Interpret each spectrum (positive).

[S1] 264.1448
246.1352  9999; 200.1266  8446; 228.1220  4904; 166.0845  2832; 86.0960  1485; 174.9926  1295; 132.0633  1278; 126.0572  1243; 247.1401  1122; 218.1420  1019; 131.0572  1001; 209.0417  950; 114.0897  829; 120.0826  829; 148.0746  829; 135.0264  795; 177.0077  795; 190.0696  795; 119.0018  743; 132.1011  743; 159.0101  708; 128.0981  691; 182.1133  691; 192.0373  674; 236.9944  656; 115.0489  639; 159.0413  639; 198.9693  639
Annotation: Best ion formula, uncertain: C11H22NO6+. Eluted at 65 s.

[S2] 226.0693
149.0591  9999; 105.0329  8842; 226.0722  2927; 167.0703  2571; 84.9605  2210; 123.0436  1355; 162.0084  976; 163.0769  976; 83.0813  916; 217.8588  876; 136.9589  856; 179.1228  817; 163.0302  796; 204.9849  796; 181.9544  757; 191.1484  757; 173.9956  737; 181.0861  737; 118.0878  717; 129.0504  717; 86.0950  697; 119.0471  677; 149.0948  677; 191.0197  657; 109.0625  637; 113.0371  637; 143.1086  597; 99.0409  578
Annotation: Best ion formula, uncertain: C8H13NNaO5+. This ion alone may not settle the call. Much of the strong signal is not assigned to this ion. Eluted at 43 s.

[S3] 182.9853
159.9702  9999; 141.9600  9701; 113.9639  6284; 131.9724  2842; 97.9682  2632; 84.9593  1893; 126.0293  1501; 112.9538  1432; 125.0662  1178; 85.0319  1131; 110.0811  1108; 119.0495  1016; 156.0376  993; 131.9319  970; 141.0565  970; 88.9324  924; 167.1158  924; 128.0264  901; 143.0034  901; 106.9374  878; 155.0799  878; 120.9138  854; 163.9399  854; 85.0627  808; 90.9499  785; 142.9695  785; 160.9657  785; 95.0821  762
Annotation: Reads as inorganic or metal-containing ion. A better scan would help confirm this. Eluted at 58 s.

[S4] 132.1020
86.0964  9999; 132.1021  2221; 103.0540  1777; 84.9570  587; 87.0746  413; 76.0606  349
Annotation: [M+H]+ of C6H13NO2; a weak lead is Leucine, CC(C)CC(N)C(=O)O or something close to it. Likely class: Carboxylic acids and derivatives. Eluted at 61 s.
Peak formulas, by exact mass: 86.0964: C5H12N+ (CH2O2 lost) | 132.1021: C6H14NO2+ precursor
Possible structures for C6H13NO2 [M+H]+ (probability): Leucine, CC(C)CC(N)C(=O)O (60%) | Isoleucine, CCC(C)C(N)C(=O)O (5%) | none of these (35%)

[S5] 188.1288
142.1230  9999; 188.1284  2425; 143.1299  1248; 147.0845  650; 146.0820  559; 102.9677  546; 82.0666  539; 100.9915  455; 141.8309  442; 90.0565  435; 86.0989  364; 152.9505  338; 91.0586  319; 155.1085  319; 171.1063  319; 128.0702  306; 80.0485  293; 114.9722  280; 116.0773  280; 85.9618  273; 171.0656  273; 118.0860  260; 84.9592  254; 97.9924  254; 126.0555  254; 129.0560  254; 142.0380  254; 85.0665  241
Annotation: Likely formula C9H17NO3 ([M+H]+, ion C9H18NO3+). A better scan would help confirm this. Eluted at 40 s.
Peak formulas, by exact mass: 142.1230: C8H16NO+ (CH2O2 lost) | 146.0820: C6H12NO3+ (C3H6 lost) | 188.1284: C9H18NO3+ precursor
Possible structures for C9H17NO3 [M+H]+ (probability): 1-butyl-4-hydroxypyrrolidine-2-carboxylic acid, CCCCN1CC(O)CC1C(=O)O (7%) | 4-methyl-2-(2-oxopropylamino)pentanoic acid, CC(=O)CNC(CC(C)C)C(=O)O (7%) | 4-hydroxy-1-(2-methylpropyl)pyrrolidine-2-carboxylic acid, CC(C)CN1CC(O)CC1C(=O)O (5%) | none of these (81%)

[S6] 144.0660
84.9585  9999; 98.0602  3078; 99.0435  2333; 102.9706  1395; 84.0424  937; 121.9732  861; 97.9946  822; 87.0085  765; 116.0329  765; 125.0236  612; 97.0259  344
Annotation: Ion formula C6H10NO3+; adduct and structure open. Much of the strong signal is not assigned to this ion. Eluted at 53 s.

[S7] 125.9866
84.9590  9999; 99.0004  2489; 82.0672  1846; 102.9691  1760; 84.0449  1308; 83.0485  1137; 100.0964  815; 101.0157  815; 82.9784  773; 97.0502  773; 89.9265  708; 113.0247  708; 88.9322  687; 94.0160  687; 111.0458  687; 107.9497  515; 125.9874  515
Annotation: Reads as inorganic or metal-containing ion. A better scan would help confirm this. Eluted at 49 s.

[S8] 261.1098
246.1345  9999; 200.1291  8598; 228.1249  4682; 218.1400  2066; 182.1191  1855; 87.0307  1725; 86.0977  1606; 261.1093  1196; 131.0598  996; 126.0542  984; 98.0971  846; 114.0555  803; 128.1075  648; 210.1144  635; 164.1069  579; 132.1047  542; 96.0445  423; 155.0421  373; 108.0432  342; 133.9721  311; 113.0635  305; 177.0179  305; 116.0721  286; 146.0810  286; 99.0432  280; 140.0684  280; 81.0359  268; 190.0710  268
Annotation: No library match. Formula: undetermined. Small ions: 131.0598 C8H7N2+, 128.1075 C7H14NO+, 114.0555 C5H8NO2+, 98.0971 C6H12N+. Eluted at 40 s.

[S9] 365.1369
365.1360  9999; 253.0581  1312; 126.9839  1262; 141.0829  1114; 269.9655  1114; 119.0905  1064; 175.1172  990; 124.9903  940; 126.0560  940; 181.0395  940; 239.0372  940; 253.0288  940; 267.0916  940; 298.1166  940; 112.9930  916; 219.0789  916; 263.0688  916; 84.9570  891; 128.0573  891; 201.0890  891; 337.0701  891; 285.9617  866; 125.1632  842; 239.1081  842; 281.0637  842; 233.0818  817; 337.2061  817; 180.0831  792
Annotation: Best ion formula, uncertain: C20H22NaO5+. A better scan would help confirm this. Eluted at 62 s.

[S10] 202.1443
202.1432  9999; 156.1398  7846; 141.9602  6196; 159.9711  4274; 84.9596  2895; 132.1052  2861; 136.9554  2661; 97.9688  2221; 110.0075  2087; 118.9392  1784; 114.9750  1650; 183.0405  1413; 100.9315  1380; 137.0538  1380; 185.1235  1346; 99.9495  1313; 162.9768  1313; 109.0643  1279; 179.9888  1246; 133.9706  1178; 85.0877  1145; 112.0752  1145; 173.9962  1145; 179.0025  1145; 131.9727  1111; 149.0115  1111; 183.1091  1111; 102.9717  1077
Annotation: Best ion formula, uncertain: C10H20NO3+. Much of the strong signal is not assigned to this ion. Eluted at 62 s.

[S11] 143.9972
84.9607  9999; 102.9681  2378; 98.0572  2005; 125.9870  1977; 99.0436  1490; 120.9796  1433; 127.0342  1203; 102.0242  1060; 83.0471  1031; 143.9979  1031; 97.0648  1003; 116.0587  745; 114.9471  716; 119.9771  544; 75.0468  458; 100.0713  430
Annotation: Reads as inorganic or metal-containing ion. Eluted at 56 s.

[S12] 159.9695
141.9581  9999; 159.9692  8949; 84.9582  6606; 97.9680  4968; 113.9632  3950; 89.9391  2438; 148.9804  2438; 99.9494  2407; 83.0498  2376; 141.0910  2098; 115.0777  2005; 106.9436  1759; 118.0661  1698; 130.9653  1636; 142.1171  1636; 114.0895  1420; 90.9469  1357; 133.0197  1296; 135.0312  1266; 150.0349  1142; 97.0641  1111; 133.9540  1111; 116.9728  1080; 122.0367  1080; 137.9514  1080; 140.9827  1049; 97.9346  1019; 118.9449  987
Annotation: Best ion formula, uncertain: C4H2NO4S+. A better scan would help confirm this. Much of the strong signal is not assigned to this ion. Eluted at 41 s.

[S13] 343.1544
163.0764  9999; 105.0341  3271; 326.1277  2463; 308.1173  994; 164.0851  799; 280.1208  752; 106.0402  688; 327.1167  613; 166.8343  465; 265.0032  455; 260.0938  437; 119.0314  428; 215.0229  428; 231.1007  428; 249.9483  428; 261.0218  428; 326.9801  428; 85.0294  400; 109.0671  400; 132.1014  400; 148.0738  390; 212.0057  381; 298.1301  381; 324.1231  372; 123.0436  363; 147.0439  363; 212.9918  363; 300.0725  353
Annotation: [M+H]+ of C20H22O5; probably Di(propylene glycol) dibenzoate, CC(COCC(C)OC(=O)c1ccccc1)OC(=O)c1ccccc1 or a near isomer. Eluted at 47 s.
Peak formulas, by exact mass: 105.0341: C7H5O+ | 163.0764: C10H11O2+ | 231.1007: C14H15O3+
Possible structures for C20H22O5 [M+H]+ (probability): Di(propylene glycol) dibenzoate, CC(COCC(C)OC(=O)c1ccccc1)OC(=O)c1ccccc1 (43%) | 2-(2-benzoyloxypropoxy)propyl benzoate, CC(COC(=O)c1ccccc1)OCC(C)OC(=O)c1ccccc1 (6%) | 3-(3-benzoyloxypropoxy)propyl benzoate, O=C(OCCCOCCCOC(=O)c1ccccc1)c1ccccc1 (5%) | none of these (46%)

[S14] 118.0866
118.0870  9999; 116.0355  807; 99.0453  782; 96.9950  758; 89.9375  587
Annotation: Ion formula C5H12NO2+; adduct and structure open. Eluted at 50 s.

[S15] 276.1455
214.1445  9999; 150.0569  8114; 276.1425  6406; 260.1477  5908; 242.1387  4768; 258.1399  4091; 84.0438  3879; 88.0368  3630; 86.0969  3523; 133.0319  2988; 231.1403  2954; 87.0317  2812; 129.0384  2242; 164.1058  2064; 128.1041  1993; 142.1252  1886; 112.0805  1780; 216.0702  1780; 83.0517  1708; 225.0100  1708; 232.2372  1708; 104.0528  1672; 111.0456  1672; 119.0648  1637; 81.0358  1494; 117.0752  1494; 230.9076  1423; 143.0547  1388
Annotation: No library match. Formula: undetermined. Small ions: 86.0969 C5H12N+, 84.0438 C4H6NO+. Often a marker: 86.0969 (leucine or isoleucine immonium), 84.0438 (glutamate or glutamine fragment); isomers are possible. Eluted at 62 s.

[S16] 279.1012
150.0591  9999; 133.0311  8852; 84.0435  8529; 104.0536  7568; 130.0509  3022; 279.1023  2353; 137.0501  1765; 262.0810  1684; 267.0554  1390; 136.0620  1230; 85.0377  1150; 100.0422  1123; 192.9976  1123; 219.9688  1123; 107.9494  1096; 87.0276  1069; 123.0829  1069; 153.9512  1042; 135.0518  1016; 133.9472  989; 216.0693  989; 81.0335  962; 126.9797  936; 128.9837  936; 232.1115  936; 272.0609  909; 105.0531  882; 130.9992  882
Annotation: Likely gamma-Glutamylmethionine, CSCCC(NC(=O)CCC(N)C(=O)O)C(=O)O (C10H18N2O5S, [M+H]+). Likely class: Carboxylic acids and derivatives. Eluted at 57 s.
Peak formulas, by exact mass: 81.0335: C5H5O+ | 84.0435: C4H6NO+ | 104.0536: C4H10NS+ | 130.0509: C5H8NO3+ | 133.0311: C5H9O2S+ | 150.0591: C5H12NO2S+ | 216.0693: C9H14NO3S+ (CH5NO2 lost) | 279.1023: C10H19N2O5S+ precursor
Possible structures for C10H18N2O5S [M+H]+ (probability): gamma-Glutamylmethionine, CSCCC(NC(=O)CCC(N)C(=O)O)C(=O)O (79%) | none of these (21%)

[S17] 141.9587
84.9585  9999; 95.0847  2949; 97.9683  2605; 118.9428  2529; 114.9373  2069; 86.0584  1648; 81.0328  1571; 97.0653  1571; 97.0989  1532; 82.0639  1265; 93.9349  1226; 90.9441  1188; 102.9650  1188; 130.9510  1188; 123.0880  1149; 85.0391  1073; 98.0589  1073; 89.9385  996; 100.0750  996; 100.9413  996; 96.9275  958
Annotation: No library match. Formula: undetermined. Neutral losses: CO2 to 97.9683. Eluted at 43 s.

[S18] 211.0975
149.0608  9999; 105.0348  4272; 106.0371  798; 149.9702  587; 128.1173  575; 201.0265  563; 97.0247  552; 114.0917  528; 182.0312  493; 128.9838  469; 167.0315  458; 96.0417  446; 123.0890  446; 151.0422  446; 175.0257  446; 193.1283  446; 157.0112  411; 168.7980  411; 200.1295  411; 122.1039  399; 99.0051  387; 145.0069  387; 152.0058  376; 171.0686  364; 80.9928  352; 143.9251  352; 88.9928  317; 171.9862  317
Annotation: Ion formula C11H15O4+; adduct and structure open. A better scan would help confirm this. Eluted at 39 s.

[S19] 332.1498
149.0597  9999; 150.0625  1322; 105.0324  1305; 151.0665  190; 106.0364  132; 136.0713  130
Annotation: Ion formula C18H22NO5+; adduct and structure open. A better scan would help confirm this. Eluted at 40 s.
Peak formulas, by exact mass: 149.0597: C9H9O2+

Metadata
Species: Homo sapiens
Instrument: maXis
This injection: extract: 90% ethanol; material: stool; treatment: antibiotic use: <1 month; clinical group: rotavirus vaccine responder; cesarean delivery: No
Data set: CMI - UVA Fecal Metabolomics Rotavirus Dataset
Tags: CMI, GNPS, Fecal, Metabolomics
